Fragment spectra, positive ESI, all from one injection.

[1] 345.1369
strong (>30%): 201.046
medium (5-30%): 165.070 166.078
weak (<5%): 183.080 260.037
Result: Tentatively De(carboxymethoxy) cetirizine acetic acid, O=C(O)CN1CCN(C(c2ccccc2)c2ccc(Cl)cc2)CC1 (C19H21ClN2O2, [M+H]+). Likely class: Benzene and substituted derivatives. Estimated probability 0.54. Retention time: 224 s.
Annotated peaks: 201.046 = C13H10Cl+ (loss of C6H12N2O2); 166.078 = C13H10+•; 165.070 = C13H9+ (loss of C6H13ClN2O2)
Chance of each structure for C19H21ClN2O2 [M+H]+: De(carboxymethoxy) cetirizine acetic acid, O=C(O)CN1CCN(C(c2ccccc2)c2ccc(Cl)cc2)CC1 0.54; something else 0.46

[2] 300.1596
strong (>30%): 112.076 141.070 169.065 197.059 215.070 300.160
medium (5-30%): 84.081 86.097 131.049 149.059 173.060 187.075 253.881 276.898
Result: Tentatively O=C(C=CC=CC=Cc1ccc(O)c(O)c1)N1CCCCC1 (C18H21NO3, [M+H]+). Estimated probability 0.65. Retention time: 260 s.
Annotated peaks: 300.160 = C18H22NO3+ (precursor); 215.070 = C13H11O3+ (loss of C5H11N); 197.059 = C13H9O2+ (loss of C5H13NO); 187.075 = C12H11O2+ (loss of C6H11NO); 173.060 = C11H9O2+ (loss of C7H13NO); 169.065 = C12H9O+ (loss of C6H13NO2); 149.059 = C9H9O2+ (loss of C9H13NO); 141.070 = C11H9+ (loss of C7H13NO3); 131.049 = C9H7O+ (loss of C9H15NO2); 112.076 = C6H10NO+ (loss of C12H12O2); 86.097 = C5H12N+; 84.081 = C5H10N+
Chance of each structure for C18H21NO3 [M+H]+: O=C(C=CC=CC=Cc1ccc(O)c(O)c1)N1CCCCC1 0.65; something else 0.35

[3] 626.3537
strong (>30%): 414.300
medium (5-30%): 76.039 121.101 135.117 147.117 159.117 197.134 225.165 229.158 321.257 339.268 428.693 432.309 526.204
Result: C32H52NO11+; most likely C32H51NO11 as [M+H]+. No structure assigned. Likely class: Steroids and steroid derivatives. Estimated probability 0.89. Retention time: 253 s.
Annotated peaks: 414.300 = C26H40NO3+; 339.268 = C24H35O+; 321.257 = C24H33+; 229.158 = C16H21O+; 225.165 = C17H21+; 159.117 = C12H15+; 147.117 = C11H15+; 135.117 = C10H15+; 121.101 = C9H13+; 76.039 = C2H6NO2+
Chance of each structure for C32H51NO11 [M+H]+: Glycochenodeoxycholic acid 3-glucuronide, CC(CCC(=O)NCC(=O)O)C1CCC2C3C(O)CC4CC(OC5OC(C(=O)O)C(O)C(O)C5O)CCC4(C)C3CCC12C 0.24; CC(CCC(=O)NCC(=O)O)C1CCC2C3CCC4CC(OC5OC(C(=O)O)C(O)C(O)C5O)CCC4(C)C3CC(O)C12C (in silico) 0.11; something else 0.65

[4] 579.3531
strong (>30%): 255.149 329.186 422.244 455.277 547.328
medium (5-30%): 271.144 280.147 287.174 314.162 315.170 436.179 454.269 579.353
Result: C33H47N4O5+; most likely C33H46N4O5 as [M+H]+. No structure assigned. Likely class: Tetrapyrroles and derivatives. Estimated probability 0.88. Retention time: 228 s.
Annotated peaks: 579.353 = C33H47N4O5+ (precursor); 547.328 = C32H43N4O4+ (loss of CH4O); 455.277 = C26H37N3O4+•; 454.269 = C26H36N3O4+ (loss of C7H11NO); 422.244 = C25H32N3O3+ (loss of C8H15NO2); 329.186 = C19H25N2O3+; 315.170 = C18H23N2O3+; 314.162 = C18H22N2O3+•; 271.144 = C16H19N2O2+; 255.149 = C16H19N2O+

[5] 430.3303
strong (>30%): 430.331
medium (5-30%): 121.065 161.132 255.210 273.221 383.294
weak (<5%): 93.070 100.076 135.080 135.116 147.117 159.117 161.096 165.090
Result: C27H44NO3+; most likely C27H43NO3 as [M+H]+. No structure assigned. Estimated probability 0.72. Retention time: 233 s.
Annotated peaks: 430.331 = C27H44NO3+ (precursor); 383.294 = C26H39O2+ (loss of CH5NO); 273.221 = C19H29O+ (loss of C8H15NO2); 255.210 = C19H27+ (loss of C8H17NO3); 165.090 = C10H13O2+; 161.132 = C12H17+; 161.096 = C11H13O+; 159.117 = C12H15+; 147.117 = C11H15+; 135.116 = C10H15+; 135.080 = C9H11O+; 121.065 = C8H9O+; 100.076 = C5H10NO+; 93.070 = C7H9+

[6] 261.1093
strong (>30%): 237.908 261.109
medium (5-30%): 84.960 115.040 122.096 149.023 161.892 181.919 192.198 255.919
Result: Reads as inorganic or metal-containing ion. Estimated probability 0.80. Retention time: 233 s.

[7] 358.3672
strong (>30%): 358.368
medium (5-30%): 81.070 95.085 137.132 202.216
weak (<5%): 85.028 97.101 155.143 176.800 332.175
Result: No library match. Ranked ion formulas (unconfirmed): C22H48NO2+, score 0.62. If right, neutral C22H47NO2, [M+H]+. If C22H48NO2+: assigned ions: 202.216 C12H28NO+, 155.143 C10H19O+, 137.132 C10H17+, 97.101 C7H13+, 95.085 C7H11+, 81.070 C6H9+. Retention time: 229 s.

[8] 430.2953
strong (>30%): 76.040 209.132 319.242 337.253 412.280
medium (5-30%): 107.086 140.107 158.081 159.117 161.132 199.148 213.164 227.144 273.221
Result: Ion formula C26H40NO4+; adduct and structure open. Likely class: Steroids and steroid derivatives. Estimated probability 1.00. Retention time: 251 s.
Annotated peaks: 337.253 = C24H33O+ (loss of C2H7NO3); 319.242 = C24H31+ (loss of C2H9NO4); 273.221 = C19H29O+ (loss of C7H11NO3); 227.144 = C16H19O+; 213.164 = C16H21+; 209.132 = C16H17+; 199.148 = C15H19+; 161.132 = C12H17+; 159.117 = C12H15+; 158.081 = C7H12NO3+; 140.107 = C8H14NO+; 107.086 = C8H11+; 76.040 = C2H6NO2+

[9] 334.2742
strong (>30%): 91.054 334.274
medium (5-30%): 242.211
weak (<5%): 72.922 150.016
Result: C21H36NO2+; most likely C21H36NO2 as [M]+. No structure assigned. Estimated probability 0.74. Retention time: 240 s.
Annotated peaks: 334.274 = C21H36NO2+ (precursor); 242.211 = C14H28NO2+ (loss of C7H8); 91.054 = C7H7+
Chance of each structure: benzyl-(2-decoxy-2-oxoethyl)-dimethylazanium, CCCCCCCCCCOC(=O)C[N+](C)(C)Cc1ccccc1 as [M]+ 0.36; benzyl N-tridecylcarbamate, CCCCCCCCCCCCCNC(=O)OCc1ccccc1 as [M+H]+ 0.12; benzyl-dimethyl-(3-nonoxy-3-oxopropyl)azanium, CCCCCCCCCOC(=O)CC[N+](C)(C)Cc1ccccc1 as [M]+ 0.05; something else 0.47

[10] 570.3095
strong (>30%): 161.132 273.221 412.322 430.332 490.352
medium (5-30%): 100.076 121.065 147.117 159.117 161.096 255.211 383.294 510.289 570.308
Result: C29H48NO8S+; most likely C29H47NO8S as [M+H]+. No structure assigned. Likely class: Steroids and steroid derivatives. Estimated probability 0.83. Retention time: 243 s.
Annotated peaks: 570.308 = C29H48NO8S+ (precursor); 510.289 = C27H44NO6S+ (loss of C2H4O2); 490.352 = C29H48NO5+ (loss of SO3); 430.332 = C27H44NO3+ (loss of C2H4O5S); 412.322 = C27H42NO2+ (loss of C2H6O6S); 383.294 = C26H39O2+ (loss of C3H9NO6S); 273.221 = C19H29O+; 255.211 = C19H27+; 161.132 = C12H17+; 161.096 = C11H13O+; 159.117 = C12H15+; 147.117 = C11H15+; 121.065 = C8H9O+; 100.076 = C5H10NO+

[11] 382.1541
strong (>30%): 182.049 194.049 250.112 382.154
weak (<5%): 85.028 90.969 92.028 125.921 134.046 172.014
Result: Tentatively CSc1nc(NCC=C(C)C)c2ncn(C3OC(CO)C(O)C3O)c2n1 or a related isomer (C16H23N5O4S, [M+H]+). Likely class: Purine nucleosides. Estimated probability 0.53. Retention time: 227 s.
Annotated peaks: 382.154 = C16H24N5O4S+ (precursor); 250.112 = C11H16N5S+ (loss of C5H8O4); 194.049 = C7H8N5S+ (loss of C9H16O4); 182.049 = C6H8N5S+
Chance of each structure for C16H23N5O4S [M+H]+: CSc1nc(NCC=C(C)C)c2ncn(C3OC(CO)C(O)C3O)c2n1 0.46; something else 0.54

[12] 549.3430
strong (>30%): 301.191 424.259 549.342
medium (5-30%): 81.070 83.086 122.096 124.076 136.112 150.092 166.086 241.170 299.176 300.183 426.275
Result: C32H45N4O4+; most likely C32H44N4O4 as [M+H]+. No structure assigned. Likely class: Tetrapyrroles and derivatives. Estimated probability 0.73. Retention time: 223 s.
Annotated peaks: 549.342 = C32H45N4O4+ (precursor); 426.275 = C25H36N3O3+ (loss of C7H9NO); 424.259 = C25H34N3O3+ (loss of C7H11NO); 301.191 = C18H25N2O2+; 300.183 = C18H24N2O2+•; 241.170 = C16H21N2+; 166.086 = C9H12NO2+; 150.092 = C9H12NO+; 136.112 = C9H14N+; 124.076 = C7H10NO+; 122.096 = C8H12N+; 83.086 = C6H11+; 81.070 = C6H9+

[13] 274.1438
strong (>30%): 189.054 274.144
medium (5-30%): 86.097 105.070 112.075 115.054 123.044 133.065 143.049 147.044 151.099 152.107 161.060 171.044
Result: Tentatively O=C(C=CC=Cc1ccc(O)c(O)c1)N1CCCCC1 or a related isomer (C16H19NO3, [M+H]+). Estimated probability 0.51. Retention time: 242 s.
Annotated peaks: 274.144 = C16H20NO3+ (precursor); 189.054 = C11H9O3+ (loss of C5H11N); 171.044 = C11H7O2+ (loss of C5H13NO); 161.060 = C10H9O2+ (loss of C6H11NO); 152.107 = C9H14NO+ (loss of C7H6O2); 147.044 = C9H7O2+ (loss of C7H13NO); 143.049 = C10H7O+ (loss of C6H13NO2); 133.065 = C9H9O+ (loss of C7H11NO2); 123.044 = C7H7O2+ (loss of C9H13NO); 115.054 = C9H7+ (loss of C7H13NO3); 112.075 = C6H10NO+ (loss of C10H10O2); 105.070 = C8H9+ (loss of C8H11NO3); 86.097 = C5H12N+ (loss of C11H8O3)
Chance of each structure for C16H19NO3 [M+H]+: O=C(C=CC=Cc1ccc(O)c(O)c1)N1CCCCC1 0.37; O=C(C=CC=Cc1cccc(O)c1O)N1CCCCC1 (in silico) 0.03; something else 0.60

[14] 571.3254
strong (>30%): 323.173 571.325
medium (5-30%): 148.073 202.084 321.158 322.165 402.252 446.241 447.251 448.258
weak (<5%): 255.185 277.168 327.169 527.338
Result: Tentative composition C32H44N4NaO4+. Estimated probability 0.66. Retention time: 225 s.
Annotated peaks: 571.325 = C32H44N4NaO4+ (precursor); 448.258 = C25H35N3NaO3+ (loss of C7H9NO); 447.251 = C27H36NaO4+ (loss of C5H8N4); 446.241 = C25H33N3NaO3+ (loss of C7H11NO); 402.252 = C24H33N3NaO+ (loss of C8H11NO3); 327.169 = C19H23N2O3+; 323.173 = C18H24N2NaO2+; 322.165 = C18H23N2NaO2+•; 321.158 = C18H22N2NaO2+; 277.168 = C17H22N2Na+; 255.185 = C17H23N2+; 202.084 = C10H13NNaO2+; 148.073 = C7H11NNaO+

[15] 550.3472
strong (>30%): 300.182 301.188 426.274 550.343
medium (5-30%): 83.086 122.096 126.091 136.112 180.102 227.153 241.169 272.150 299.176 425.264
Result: Tentative composition C32H45N4O4+. The selected precursor is its M+1 isotope peak. Retention time: 232 s.

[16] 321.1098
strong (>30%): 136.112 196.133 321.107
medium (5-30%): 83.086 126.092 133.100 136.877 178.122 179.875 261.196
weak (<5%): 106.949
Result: Ion formula C18H18NaO4+; adduct and structure open. This ion alone may not settle the call. Much of the strong signal is not assigned to this ion. Retention time: 237 s.

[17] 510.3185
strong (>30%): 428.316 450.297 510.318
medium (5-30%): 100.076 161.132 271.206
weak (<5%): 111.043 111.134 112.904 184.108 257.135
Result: C29H45NNaO5+; most likely C29H45NO5 as [M+Na]+. No structure assigned. This ion alone may not settle the call. Estimated probability 0.77. Retention time: 256 s.
Annotated peaks: 510.318 = C29H45NNaO5+ (precursor); 450.297 = C27H41NNaO3+ (loss of C2H4O2); 428.316 = C27H42NO3+ (loss of C2H3NaO2); 271.206 = C19H27O+; 257.135 = C11H22NaO5+; 161.132 = C12H17+; 100.076 = C5H10NO+

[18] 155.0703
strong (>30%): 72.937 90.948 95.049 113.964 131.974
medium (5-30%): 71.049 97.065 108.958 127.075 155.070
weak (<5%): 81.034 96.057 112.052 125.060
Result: Ion formula C8H11O3+; adduct and structure open. Much of the strong signal is not assigned to this ion. Retention time: 254 s.

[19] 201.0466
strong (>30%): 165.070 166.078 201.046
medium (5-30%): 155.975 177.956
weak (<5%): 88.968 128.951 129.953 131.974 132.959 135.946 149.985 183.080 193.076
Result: Tentative composition C13H10Cl+. Likely class: Benzene and substituted derivatives. This scan alone may not settle the call. Estimated probability 0.88. Retention time: 223 s.
Annotated peaks: 201.046 = C13H10Cl+ (precursor); 166.078 = C13H10+•; 165.070 = C13H9+ (loss of HCl)
Chance of each structure for C13H11ClO [M+H-H2O]+: 4-Chlorobenzhydrol, OC(c1ccccc1)c1ccc(Cl)cc1 0.30; (2-chlorophenyl)(phenyl)methanol, OC(c1ccccc1)c1ccccc1Cl 0.14; (3-chlorophenyl)-phenylmethanol, OC(c1ccccc1)c1cccc(Cl)c1 0.04; something else 0.52

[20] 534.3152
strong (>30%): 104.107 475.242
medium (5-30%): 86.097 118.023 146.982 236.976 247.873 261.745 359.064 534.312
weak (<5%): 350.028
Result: A weak lead: LPC 16:0;O, C24H50NO8P, [M+Na]+. Estimated probability 0.95. Retention time: 268 s.
Annotated peaks: 534.312 = C24H50NNaO8P+ (precursor); 475.242 = C21H41NaO8P+ (loss of C3H9N); 236.976 = C4H7NaO8P+; 146.982 = C2H5NaO4P+; 104.107 = C5H14NO+; 86.097 = C5H12N+

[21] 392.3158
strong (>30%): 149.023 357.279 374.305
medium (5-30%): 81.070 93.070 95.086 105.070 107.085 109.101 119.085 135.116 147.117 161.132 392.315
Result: Tentatively CC(CCC(=O)O)C1CCC2C3C(O)CC4CC(N)CCC4(C)C3CCC12C or a related isomer (C24H41NO3, [M+H]+). Likely class: Steroids and steroid derivatives. Estimated probability 0.50. Retention time: 250 s.
Annotated peaks: 392.315 = C24H42NO3+ (precursor); 374.305 = C24H40NO2+ (loss of H2O); 357.279 = C24H37O2+ (loss of H2O + NH3); 161.132 = C12H17+; 149.023 = C8H5O3+; 147.117 = C11H15+; 135.116 = C10H15+; 119.085 = C9H11+; 109.101 = C8H13+; 107.085 = C8H11+; 105.070 = C8H9+; 95.086 = C7H11+; 93.070 = C7H9+; 81.070 = C6H9+
Chance of each structure for C24H41NO3 [M+H]+: CC(CCC(=O)O)C1CCC2C3C(O)CC4CC(N)CCC4(C)C3CCC12C 0.06; CC(CCC(=O)O)C1CCC2C3CCC4CC(N)CCC4(C)C3CC(O)C12C 0.06; something else 0.88

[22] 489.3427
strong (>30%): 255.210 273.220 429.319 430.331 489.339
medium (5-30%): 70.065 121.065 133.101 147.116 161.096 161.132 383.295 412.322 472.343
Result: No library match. No confident formula. Small ions: 161.132 C12H17+, 147.116 C11H15+, 133.101 C10H13+, 121.065 C8H9O+, 70.065 C4H8N+. Retention time: 266 s.

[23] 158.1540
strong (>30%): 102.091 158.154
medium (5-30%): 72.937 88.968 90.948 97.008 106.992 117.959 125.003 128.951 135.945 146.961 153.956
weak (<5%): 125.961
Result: Tentative composition C9H20NO+. Retention time: 262 s.

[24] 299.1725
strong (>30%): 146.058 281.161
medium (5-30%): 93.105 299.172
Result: Tentative composition C16H24N2NaO2+. Estimated probability 0.78. Retention time: 229 s.
Annotated peaks: 299.172 = C16H24N2NaO2+ (precursor); 281.161 = C16H22N2NaO+ (loss of H2O); 146.058 = C7H9NNaO+ (loss of C9H15NO)

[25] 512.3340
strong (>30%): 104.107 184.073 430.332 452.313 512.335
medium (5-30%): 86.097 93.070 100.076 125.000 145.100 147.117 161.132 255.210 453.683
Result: Ion formula C24H51NO8P+; adduct and structure open. Likely class: Glycerophospholipids. This ion alone may not settle the call. Estimated probability 0.97. Retention time: 265 s.
Annotated peaks: 512.335 = C24H51NO8P+ (precursor); 452.313 = C22H47NO6P+ (loss of C2H4O2); 184.073 = C5H15NO4P+; 161.132 = C12H17+; 147.117 = C11H15+; 145.100 = C11H13+; 125.000 = C2H6O4P+; 104.107 = C5H14NO+; 100.076 = C5H10NO+; 93.070 = C7H9+; 86.097 = C5H12N+

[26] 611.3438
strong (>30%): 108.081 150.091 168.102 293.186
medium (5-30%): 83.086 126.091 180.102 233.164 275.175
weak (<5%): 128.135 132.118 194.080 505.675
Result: C33H47N4O7+; most likely C33H46N4O7 as [M+H]+. No structure assigned. Likely class: Tetrapyrroles and derivatives. Estimated probability 0.84. Retention time: 250 s.
Annotated peaks: 293.186 = C16H25N2O3+; 275.175 = C16H23N2O2+; 233.164 = C14H21N2O+; 194.080 = C10H12NO3+; 180.102 = C10H14NO2+; 168.102 = C9H14NO2+; 150.091 = C9H12NO+; 126.091 = C7H12NO+; 108.081 = C7H10N+; 83.086 = C6H11+

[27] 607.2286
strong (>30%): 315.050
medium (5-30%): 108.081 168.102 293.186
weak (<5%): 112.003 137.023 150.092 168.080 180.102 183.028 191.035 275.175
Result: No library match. No confident formula. Small ions: 168.102 C9H14NO2+, 108.081 C7H10N+. Retention time: 243 s.

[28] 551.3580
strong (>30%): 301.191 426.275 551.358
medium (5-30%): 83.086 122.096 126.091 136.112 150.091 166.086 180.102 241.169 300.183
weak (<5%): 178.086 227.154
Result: Tentative composition C32H47N4O4+. Estimated probability 0.50. Retention time: 231 s.
Annotated peaks: 551.358 = C32H47N4O4+ (precursor); 426.275 = C25H36N3O3+ (loss of C7H11NO); 301.191 = C18H25N2O2+; 241.169 = C16H21N2+; 227.154 = C15H19N2+; 180.102 = C10H14NO2+; 166.086 = C9H12NO2+; 150.091 = C9H12NO+; 136.112 = C9H14N+; 126.091 = C7H12NO+; 122.096 = C8H12N+; 83.086 = C6H11+

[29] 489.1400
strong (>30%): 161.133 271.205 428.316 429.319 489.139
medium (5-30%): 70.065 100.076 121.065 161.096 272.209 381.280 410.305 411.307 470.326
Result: Ion formula C22H27ClN2NaO7+; adduct and structure open. This ion alone may not settle the call. Retention time: 258 s.

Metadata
Listed for the study as a whole: Homo sapiens, Solanum lycopersicum
Mass spectrometer: Q Exactive
Sample: group: mixture percent fecal 1_fecal 2_tomato_serum: 0_50_0_50; extract: 70/30 methanol/water, SPE; material: mixture of extracts; method: C18-polar chromatography, positive mode, Q Exactive
Study: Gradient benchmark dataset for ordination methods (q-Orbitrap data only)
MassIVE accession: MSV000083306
